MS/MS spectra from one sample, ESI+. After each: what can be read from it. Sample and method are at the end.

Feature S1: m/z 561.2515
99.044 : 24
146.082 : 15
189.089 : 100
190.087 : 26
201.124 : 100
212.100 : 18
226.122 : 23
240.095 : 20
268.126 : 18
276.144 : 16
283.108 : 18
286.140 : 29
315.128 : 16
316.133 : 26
By mass alone: 99.044 C5H7O2+. Formula: undetermined. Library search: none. tR 1.3 min.

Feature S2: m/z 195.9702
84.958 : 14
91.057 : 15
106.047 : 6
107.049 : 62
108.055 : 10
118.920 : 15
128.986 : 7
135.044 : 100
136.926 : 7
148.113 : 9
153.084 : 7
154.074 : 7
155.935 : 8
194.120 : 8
Formula: undetermined. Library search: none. tR 4.8 min.

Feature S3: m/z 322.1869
84.081 : 22 [C5H10N+]
98.061 : 40
112.086 : 53 [C5H10N3+]
116.072 : 22
120.081 : 22 [C8H10N+]
130.097 : 19 [C5H12N3O+]
175.119 : 100 [C6H15N4O2+]
233.129 : 41 [C13H17N2O2+ loss of C2H7N3O]
261.124 : 58 [C14H17N2O3+ loss of CH7N3]
262.147 : 14
263.139 : 33 [C14H19N2O3+ loss of CH5N3]
305.158 : 45
306.165 : 15
322.187 : 70 [C15H24N5O3+ precursor]
Tentative composition C15H24N5O3+. Likely class: Carboxylic acids and derivatives. Confidence 0.69. tR 1.0 min.
Ranked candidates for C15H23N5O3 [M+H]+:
N=C(N)NCCCC(NC(=O)C(N)Cc1ccccc1)C(=O)O, p=11%
other, p=89%

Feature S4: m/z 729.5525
164.011 : 11
184.075 : 100 [C12H10NO+]
362.306 : 28 [C23H40NO2+]
543.490 : 8
560.494 : 6
588.537 : 92
589.535 : 25
590.546 : 13
606.540 : 18
607.545 : 10
686.512 : 75 [C36H74NNaO7P+ loss of C2H5N]
687.512 : 34
688.509 : 11
729.555 : 57 [C38H79N2NaO7P+ precursor]
Tentative composition C38H79N2NaO7P+. Likely class: Organic phosphoric acids and derivatives. Confidence 0.89. tR 7.0 min.

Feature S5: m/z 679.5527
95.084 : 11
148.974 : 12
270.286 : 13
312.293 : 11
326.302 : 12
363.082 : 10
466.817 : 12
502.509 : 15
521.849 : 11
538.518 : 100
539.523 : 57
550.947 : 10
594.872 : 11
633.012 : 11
Reads as inorganic or metal-containing ion. Confidence 0.65. tR 5.9 min.

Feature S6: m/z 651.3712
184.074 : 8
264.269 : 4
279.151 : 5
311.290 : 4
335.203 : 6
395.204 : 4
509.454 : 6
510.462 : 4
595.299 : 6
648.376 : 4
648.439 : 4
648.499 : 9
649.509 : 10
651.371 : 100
Formula: undetermined. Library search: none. tR 6.9 min.

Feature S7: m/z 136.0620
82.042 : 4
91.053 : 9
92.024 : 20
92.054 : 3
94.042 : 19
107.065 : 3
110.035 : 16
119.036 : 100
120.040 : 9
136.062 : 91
Tentative composition C5H6N5+. This spectrum alone may not be enough to confirm it. tR 0.9 min.

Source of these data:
Source: Bacteroides fragilis
Instrument: maXis
Sample: time: 72 h anaerobic incubation; strain: Bacteroides fragilis CL07T12C05; extract: methanol; material: bacterial culture; medium: fecal culture medium with bile salts; method: polar C18 reverse phase, positive ESI, maXis Q-ToF
Title: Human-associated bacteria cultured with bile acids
